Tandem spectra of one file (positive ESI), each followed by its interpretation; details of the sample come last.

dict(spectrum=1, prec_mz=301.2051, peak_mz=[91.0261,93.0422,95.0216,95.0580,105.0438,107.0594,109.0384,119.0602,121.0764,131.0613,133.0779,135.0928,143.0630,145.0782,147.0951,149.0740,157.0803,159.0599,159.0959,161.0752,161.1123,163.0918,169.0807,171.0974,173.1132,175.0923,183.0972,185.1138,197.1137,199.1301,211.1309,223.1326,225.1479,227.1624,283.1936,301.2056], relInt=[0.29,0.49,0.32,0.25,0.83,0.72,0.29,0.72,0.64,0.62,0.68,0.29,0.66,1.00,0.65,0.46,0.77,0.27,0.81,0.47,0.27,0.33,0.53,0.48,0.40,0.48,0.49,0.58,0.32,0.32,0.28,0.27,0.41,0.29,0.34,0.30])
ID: Mass differences fit H2O to 283.1936. RT 3.2 min.

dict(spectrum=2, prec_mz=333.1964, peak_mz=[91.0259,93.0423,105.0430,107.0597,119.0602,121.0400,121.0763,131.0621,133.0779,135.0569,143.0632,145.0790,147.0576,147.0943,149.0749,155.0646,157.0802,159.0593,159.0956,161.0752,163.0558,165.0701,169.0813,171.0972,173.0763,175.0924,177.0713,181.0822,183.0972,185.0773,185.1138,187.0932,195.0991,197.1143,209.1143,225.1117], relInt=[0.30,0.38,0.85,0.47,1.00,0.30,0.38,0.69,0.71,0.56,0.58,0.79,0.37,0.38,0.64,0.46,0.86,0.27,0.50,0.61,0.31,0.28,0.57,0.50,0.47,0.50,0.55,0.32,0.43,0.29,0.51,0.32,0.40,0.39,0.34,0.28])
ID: Small ions: 165.0701 C13H9+, 119.0602 C7H7N2+. RT 3.1 min.

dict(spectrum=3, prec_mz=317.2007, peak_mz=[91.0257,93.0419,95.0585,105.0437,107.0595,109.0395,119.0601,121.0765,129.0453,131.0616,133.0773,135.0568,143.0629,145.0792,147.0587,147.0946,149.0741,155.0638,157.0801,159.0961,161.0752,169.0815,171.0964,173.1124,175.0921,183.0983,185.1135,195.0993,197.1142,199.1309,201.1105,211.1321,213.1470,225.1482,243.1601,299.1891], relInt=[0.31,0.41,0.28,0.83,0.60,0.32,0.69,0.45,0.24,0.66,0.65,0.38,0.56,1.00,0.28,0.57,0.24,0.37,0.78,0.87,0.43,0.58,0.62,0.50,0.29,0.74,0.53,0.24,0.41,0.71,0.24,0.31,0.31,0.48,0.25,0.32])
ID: Mass differences fit H2O to 299.1891. Small ions: 119.0601 C7H7N2+, 109.0395 C5H5N2O+. RT 3.2 min.

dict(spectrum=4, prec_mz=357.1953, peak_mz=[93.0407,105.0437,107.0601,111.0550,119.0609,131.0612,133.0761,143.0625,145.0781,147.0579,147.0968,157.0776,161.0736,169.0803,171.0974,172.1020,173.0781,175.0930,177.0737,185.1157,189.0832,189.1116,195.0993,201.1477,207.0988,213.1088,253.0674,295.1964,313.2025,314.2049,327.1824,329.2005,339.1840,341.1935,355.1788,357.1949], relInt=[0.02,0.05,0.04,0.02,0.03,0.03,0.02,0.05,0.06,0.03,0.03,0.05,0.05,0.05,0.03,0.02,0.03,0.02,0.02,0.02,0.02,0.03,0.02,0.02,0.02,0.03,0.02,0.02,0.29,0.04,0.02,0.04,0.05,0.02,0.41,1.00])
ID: Mass differences fit H2O to 339.1840. Small ions: 119.0609 C7H7N2+, 111.0550 C5H7N2O+, 107.0601 C6H7N2+. RT 3.1 min.

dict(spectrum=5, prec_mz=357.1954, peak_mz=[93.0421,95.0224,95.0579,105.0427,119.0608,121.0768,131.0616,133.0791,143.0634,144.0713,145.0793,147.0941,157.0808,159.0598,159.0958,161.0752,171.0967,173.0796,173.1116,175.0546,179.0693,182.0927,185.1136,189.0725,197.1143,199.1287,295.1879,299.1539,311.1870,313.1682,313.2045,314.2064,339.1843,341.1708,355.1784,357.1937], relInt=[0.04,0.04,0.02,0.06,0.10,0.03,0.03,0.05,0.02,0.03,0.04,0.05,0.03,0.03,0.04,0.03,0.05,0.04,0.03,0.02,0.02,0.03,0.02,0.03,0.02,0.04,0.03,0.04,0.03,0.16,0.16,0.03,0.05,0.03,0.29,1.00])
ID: Mass differences fit H2O to 339.1843, CO2 to 313.2045. Small ions: 119.0608 C7H7N2+. RT 3.2 min.

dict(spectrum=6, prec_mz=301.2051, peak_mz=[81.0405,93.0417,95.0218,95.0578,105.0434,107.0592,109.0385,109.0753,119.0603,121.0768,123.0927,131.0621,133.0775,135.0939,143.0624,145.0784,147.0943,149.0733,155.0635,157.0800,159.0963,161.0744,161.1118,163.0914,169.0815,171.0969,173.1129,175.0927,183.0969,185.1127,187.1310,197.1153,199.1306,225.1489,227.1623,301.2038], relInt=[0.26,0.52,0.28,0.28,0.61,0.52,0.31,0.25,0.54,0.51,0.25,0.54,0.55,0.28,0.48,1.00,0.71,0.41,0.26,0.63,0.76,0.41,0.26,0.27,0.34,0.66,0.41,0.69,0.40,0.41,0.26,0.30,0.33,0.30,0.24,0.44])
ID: Not annotated. RT 3.2 min.

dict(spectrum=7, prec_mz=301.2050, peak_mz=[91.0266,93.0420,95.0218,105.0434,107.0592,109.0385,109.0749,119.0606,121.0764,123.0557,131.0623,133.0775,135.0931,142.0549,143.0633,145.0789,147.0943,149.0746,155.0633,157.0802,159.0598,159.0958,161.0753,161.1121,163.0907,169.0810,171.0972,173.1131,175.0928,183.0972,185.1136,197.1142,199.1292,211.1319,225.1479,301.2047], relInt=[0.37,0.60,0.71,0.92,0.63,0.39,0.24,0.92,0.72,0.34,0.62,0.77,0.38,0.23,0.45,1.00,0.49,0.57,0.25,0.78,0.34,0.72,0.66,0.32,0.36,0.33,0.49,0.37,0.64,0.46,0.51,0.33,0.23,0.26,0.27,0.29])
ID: Unknown. RT 3.1 min.

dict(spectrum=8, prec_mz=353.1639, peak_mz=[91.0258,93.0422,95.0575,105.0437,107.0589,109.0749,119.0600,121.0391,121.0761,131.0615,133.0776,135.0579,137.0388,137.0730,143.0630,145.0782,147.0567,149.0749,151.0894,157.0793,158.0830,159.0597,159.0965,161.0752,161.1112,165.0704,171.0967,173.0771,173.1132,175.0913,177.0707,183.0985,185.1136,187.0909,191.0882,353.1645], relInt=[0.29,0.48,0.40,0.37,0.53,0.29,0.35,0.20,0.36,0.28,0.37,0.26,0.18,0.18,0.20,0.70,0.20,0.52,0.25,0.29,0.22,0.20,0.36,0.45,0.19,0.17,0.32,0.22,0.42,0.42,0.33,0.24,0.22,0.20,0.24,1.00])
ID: Small ions: 165.0704 C13H9+, 119.0600 C7H7N2+. RT 3.1 min.

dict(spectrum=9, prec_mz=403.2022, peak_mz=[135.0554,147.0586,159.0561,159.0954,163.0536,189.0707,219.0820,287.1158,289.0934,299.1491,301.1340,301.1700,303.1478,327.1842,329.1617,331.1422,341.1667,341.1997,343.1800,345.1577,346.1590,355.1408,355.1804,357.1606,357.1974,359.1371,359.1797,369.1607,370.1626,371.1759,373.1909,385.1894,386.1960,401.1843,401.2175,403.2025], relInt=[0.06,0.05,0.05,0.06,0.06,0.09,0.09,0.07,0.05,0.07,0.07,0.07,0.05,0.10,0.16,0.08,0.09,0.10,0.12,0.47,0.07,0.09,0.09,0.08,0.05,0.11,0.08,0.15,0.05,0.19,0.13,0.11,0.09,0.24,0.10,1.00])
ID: Mass differences fit CH2O to 373.1909, CH4O to 371.1759, C2H6O to 357.1606, C2H4O2 to 343.1800. RT 3.1 min.

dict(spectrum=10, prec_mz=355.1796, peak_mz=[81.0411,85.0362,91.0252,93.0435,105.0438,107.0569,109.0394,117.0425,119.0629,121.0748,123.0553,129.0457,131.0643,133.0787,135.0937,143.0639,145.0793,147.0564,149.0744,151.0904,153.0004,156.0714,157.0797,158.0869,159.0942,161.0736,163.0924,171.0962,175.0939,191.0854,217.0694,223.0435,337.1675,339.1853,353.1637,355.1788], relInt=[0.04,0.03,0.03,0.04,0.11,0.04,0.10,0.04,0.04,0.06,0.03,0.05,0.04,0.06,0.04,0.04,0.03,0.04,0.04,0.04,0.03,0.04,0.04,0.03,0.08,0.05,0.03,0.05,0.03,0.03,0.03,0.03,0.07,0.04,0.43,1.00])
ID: Mass differences fit H2O to 337.1675. Small ions: 123.0553 C6H7N2O+, 109.0394 C5H5N2O+. RT 3.0 min.

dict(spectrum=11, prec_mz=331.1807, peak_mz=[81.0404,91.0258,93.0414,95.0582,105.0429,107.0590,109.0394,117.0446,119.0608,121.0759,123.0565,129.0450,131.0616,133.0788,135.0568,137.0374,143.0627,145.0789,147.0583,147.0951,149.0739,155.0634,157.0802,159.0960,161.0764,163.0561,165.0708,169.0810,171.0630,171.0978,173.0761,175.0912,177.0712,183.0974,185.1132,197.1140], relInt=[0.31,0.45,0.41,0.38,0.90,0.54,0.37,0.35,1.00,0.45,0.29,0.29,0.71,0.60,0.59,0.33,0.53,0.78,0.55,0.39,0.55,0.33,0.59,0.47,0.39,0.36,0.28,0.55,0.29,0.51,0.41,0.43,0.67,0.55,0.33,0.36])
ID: Small ions: 129.0450 C8H5N2+, 119.0608 C7H7N2+, 117.0446 C7H5N2+, 109.0394 C5H5N2O+. RT 3.1 min.

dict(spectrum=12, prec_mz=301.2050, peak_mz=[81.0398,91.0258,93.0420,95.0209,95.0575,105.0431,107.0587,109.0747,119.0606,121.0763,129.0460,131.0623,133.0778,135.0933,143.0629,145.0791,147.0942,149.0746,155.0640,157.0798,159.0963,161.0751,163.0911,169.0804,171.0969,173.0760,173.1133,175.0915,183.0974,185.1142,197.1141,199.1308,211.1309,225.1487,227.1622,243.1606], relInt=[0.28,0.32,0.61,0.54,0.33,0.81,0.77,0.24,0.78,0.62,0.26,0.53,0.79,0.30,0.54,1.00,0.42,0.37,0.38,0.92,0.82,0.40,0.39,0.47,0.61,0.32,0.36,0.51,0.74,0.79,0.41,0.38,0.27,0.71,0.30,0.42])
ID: Unassigned. RT 3.1 min.

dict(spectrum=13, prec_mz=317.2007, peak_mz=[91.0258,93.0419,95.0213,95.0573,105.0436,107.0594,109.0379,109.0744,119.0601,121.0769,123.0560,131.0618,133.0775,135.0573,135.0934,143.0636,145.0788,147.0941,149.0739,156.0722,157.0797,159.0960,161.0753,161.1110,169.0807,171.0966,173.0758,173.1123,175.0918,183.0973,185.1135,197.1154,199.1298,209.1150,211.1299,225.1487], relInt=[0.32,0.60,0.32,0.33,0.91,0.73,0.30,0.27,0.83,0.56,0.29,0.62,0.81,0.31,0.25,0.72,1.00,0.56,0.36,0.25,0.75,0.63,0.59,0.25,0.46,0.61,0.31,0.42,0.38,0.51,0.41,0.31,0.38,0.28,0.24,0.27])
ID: Small ions: 119.0601 C7H7N2+. RT 3.2 min.

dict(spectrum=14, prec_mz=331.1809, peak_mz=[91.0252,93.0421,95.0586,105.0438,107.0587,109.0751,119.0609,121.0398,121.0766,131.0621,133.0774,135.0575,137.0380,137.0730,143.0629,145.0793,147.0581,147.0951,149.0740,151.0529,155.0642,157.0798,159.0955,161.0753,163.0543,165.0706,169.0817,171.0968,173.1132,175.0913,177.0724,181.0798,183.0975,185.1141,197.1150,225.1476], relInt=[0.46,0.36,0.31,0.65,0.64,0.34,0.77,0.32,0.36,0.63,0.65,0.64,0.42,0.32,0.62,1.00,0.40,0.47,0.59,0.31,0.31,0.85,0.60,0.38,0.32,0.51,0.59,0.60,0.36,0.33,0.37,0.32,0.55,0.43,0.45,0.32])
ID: Small ions: 119.0609 C7H7N2+. RT 3.2 min.

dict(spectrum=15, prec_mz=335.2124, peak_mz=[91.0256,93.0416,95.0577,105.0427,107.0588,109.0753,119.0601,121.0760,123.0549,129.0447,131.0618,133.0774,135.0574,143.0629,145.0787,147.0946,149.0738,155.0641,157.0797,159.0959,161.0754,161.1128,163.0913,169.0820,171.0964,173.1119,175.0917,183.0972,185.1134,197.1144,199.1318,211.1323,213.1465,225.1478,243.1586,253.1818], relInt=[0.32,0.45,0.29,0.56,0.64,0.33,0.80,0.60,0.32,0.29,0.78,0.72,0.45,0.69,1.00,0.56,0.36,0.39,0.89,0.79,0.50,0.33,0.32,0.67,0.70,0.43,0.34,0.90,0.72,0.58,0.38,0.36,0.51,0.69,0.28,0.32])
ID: Small ions: 129.0447 C8H5N2+, 123.0549 C6H7N2O+, 119.0601 C7H7N2+. RT 3.2 min.

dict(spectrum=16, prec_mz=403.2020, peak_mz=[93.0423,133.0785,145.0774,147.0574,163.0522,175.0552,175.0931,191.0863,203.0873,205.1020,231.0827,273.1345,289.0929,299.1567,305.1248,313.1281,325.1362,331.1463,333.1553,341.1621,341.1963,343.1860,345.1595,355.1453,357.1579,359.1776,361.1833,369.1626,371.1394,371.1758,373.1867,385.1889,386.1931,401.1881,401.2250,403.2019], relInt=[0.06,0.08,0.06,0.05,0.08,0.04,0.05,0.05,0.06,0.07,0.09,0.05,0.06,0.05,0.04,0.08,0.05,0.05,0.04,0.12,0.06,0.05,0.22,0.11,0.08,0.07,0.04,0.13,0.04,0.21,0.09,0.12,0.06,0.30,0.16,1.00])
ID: Tentative composition C25H27N2O3+. RT 3.1 min.

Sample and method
Organism: Sarcophyton glaucum
Acquired on: maXis
Run details: setting: marine, 5-30 m depth; method: C18 reverse phase, ESI positive, maXis; material: soft coral, dried; extract: dichloromethane-methanol (1:1)
Title: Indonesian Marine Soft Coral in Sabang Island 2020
